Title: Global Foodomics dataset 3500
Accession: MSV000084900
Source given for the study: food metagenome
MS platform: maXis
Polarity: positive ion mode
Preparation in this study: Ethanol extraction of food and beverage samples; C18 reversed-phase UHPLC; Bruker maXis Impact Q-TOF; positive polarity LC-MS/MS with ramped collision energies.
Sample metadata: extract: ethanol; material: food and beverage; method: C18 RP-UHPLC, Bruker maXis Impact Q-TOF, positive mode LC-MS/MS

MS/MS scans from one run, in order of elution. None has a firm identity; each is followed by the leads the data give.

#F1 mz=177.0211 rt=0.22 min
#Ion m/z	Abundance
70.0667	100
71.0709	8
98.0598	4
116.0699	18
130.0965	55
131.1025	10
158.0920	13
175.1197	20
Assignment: No formula scored well. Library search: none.

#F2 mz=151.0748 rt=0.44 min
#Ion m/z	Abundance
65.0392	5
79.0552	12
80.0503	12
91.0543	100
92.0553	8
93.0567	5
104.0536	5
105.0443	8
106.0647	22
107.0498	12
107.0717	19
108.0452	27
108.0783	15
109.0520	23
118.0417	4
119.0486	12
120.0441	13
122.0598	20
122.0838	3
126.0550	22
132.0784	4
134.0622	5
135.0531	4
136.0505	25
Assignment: Tentative composition C9H11O2+.

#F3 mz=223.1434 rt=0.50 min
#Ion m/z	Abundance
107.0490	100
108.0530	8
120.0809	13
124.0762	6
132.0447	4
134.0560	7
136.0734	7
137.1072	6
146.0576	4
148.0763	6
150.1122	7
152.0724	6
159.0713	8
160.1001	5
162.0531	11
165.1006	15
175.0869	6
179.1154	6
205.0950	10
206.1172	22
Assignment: Tentative composition C12H19N2O2+. The call may need more than this one scan.
Peaks:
107.0490 C7H7O+
120.0809 C8H10N+
124.0762 C7H10NO+ (C5H9NO lost)
137.1072 C8H13N2+ (C4H6O2 lost)
148.0763 C9H10NO+ (C3H9NO lost)
175.0869 C10H11N2O+ (C2H8O lost)
206.1172 C12H16NO2+ (NH3 lost)

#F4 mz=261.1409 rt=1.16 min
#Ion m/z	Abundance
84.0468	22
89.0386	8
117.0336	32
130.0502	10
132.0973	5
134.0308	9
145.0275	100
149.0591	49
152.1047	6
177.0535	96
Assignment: By mass alone: 89.0386 C7H5+. No formula scored well. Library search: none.

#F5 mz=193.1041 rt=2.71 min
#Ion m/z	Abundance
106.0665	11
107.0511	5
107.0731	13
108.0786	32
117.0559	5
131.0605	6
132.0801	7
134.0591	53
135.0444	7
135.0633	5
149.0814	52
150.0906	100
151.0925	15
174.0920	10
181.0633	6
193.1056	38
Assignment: Tentative composition C11H14NO2+. What was isolated is the M+1 isotope of that ion.

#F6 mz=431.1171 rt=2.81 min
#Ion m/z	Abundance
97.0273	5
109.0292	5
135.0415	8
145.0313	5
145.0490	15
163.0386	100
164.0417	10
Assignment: Ion C18H23O12+, likely [M+H]+ of C18H22O12; structure open.
Peaks:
97.0273 C5H5O2+
109.0292 C6H5O2+
145.0490 C6H9O4+
163.0386 C9H7O3+

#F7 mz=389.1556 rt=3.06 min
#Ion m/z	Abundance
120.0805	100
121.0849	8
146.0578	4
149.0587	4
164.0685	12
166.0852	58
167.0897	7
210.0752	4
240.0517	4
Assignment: [M+NH4]+ of C16H21NO9; a weak lead is O=C(NC(Cc1ccccc1)C(=O)O)OC1OC(CO)C(O)C(O)C1O or something close to it.
Peaks:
120.0805 C8H10N+
149.0587 C9H9O2+
166.0852 C9H12NO2+
Possible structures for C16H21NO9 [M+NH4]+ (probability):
0.60 O=C(NC(Cc1ccccc1)C(=O)O)OC1OC(CO)C(O)C(O)C1O
0.40 not listed

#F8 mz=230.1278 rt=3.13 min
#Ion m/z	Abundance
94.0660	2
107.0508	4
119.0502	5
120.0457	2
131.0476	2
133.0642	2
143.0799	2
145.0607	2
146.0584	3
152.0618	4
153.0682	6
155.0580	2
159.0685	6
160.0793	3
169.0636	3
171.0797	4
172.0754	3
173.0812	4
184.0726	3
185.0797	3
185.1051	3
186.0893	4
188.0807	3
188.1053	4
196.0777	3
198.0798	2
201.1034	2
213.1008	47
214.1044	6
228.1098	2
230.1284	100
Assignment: Tentative composition C13H16N3O+. The call may need more than this one scan.
Peaks:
133.0642 C9H9O+ (C4H7N3 lost)
159.0685 C10H9NO+•
169.0636 C12H9O+ (CH7N3 lost)
171.0797 C12H11O+ (CH5N3 lost)
172.0754 C11H10NO+ (C2H6N2 lost)
188.0807 C10H10N3O+ (C3H6 lost)
188.1053 C12H14NO+ (CH2N2 lost)
213.1008 C13H13N2O+ (NH3 lost)
230.1284 C13H16N3O+ (precursor)

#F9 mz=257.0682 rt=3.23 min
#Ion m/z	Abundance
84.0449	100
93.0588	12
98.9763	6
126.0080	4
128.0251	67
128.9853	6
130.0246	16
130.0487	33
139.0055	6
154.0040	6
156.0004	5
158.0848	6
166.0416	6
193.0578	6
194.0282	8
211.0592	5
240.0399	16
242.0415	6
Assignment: [M+H]+ of C11H13ClN2O3; a weak lead is 2-amino-5-(2-chloroanilino)-5-oxopentanoic acid, NC(CCC(=O)Nc1ccccc1Cl)C(=O)O or something close to it. Likely class: Carboxylic acids and derivatives.
Peaks:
84.0449 C4H6NO+
128.0251 C6H7ClN+
128.9853 C4H2ClN2O+
130.0487 C5H8NO3+
139.0055 C6H4ClN2+
154.0040 C7H5ClNO+
166.0416 C9H9ClN+ (C2H5NO3 lost)
Possible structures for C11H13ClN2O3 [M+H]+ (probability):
0.26 2-amino-5-(4-chloroanilino)-5-oxopentanoic acid, NC(CCC(=O)Nc1ccc(Cl)cc1)C(=O)O
0.06 2-amino-5-(3-chloroanilino)-5-oxopentanoic acid, NC(CCC(=O)Nc1cccc(Cl)c1)C(=O)O (in silico)
0.05 2-amino-5-(2-chloroanilino)-5-oxopentanoic acid, NC(CCC(=O)Nc1ccccc1Cl)C(=O)O
0.63 not listed

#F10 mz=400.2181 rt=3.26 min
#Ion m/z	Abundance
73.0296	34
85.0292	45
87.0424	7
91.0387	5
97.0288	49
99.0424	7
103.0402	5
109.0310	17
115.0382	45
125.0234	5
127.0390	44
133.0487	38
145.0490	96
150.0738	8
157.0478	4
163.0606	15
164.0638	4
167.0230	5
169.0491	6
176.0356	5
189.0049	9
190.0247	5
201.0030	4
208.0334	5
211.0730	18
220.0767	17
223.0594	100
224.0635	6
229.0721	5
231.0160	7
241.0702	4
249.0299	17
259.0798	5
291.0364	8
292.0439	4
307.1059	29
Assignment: Ion C16H34NO10+, likely [M+NH4]+ of C16H30O10; structure open. Likely class: Fatty Acyls.
Peaks:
85.0292 C4H5O2+
91.0387 C3H7O3+
97.0288 C5H5O2+
115.0382 C5H7O3+
125.0234 C6H5O3+
127.0390 C6H7O3+
133.0487 C5H9O4+
145.0490 C6H9O4+
163.0606 C6H11O5+
169.0491 C8H9O4+
201.0030 C7H5O7+
Possible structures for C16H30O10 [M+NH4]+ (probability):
0.13 CC(C)CCOC1OC(COC2OCC(O)C(O)C2O)C(O)C(O)C1O
0.07 CCCCCOC1OC(COC2OCC(O)C(O)C2O)C(O)C(O)C1O (in silico)
0.80 not listed

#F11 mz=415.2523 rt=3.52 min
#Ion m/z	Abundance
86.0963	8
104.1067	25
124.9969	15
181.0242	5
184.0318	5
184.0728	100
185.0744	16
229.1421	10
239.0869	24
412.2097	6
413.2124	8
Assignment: By mass alone: 104.1067 C5H14NO+, 86.0963 C5H12N+. Commonly read as 104.1067 (choline), though other structures fit. No formula scored well. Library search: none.

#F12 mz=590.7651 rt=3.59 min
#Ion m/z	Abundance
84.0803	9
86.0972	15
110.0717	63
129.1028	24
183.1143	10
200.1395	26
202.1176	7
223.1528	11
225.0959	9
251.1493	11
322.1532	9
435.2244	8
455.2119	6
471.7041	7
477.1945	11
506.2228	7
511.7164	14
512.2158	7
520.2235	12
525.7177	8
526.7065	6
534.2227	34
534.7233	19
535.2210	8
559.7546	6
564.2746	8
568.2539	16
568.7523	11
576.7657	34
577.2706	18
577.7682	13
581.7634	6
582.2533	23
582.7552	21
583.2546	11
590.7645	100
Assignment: By mass alone: 129.1028 C6H13N2O+, 86.0972 C5H12N+, 84.0803 C5H10N+. Commonly read as 86.0972 (leucine or isoleucine immonium), though other structures fit. No formula scored well. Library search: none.

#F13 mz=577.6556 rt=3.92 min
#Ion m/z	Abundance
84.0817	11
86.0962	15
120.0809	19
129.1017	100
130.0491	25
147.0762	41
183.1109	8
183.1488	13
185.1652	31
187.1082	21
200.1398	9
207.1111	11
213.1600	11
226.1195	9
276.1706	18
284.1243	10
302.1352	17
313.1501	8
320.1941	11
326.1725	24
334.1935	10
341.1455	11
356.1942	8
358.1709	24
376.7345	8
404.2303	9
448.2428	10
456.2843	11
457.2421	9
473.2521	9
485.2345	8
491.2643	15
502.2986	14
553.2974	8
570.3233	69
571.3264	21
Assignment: By mass alone: 130.0491 C5H8NO3+, 120.0809 C8H10N+, 86.0962 C5H12N+. Commonly read as 120.0809 (phenylalanine immonium), though other structures fit. No formula scored well. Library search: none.

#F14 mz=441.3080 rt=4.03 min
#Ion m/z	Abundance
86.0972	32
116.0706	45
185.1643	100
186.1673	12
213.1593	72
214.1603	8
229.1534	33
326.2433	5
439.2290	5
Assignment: Ion C22H41N4O5+, likely [M+H]+ of C22H40N4O5; structure open. A better scan would help confirm this.
Peaks:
86.0972 C5H12N+
116.0706 C5H10NO2+
185.1643 C10H21N2O+
213.1593 C11H21N2O2+
229.1534 C11H21N2O3+
326.2433 C17H32N3O3+

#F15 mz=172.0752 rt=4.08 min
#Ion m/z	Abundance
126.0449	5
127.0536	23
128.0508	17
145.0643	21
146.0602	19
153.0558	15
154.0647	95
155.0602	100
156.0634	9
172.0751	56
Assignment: Ion C11H10NO+, likely [M+H]+ of C11H9NO; structure open.
Peaks:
127.0536 C10H7+ (CH3NO lost)
145.0643 C10H9O+ (HCN lost)
146.0602 C9H8NO+ (C2H2 lost)
154.0647 C11H8N+ (H2O lost)
172.0751 C11H10NO+ (precursor)
Possible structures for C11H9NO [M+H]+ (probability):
0.08 6-phenyl-1H-pyridin-2-one, O=c1cccc(-c2ccccc2)[nH]1
0.05 5-phenyl-1H-pyridin-2-one, O=c1ccc(-c2ccccc2)c[nH]1
0.87 not listed
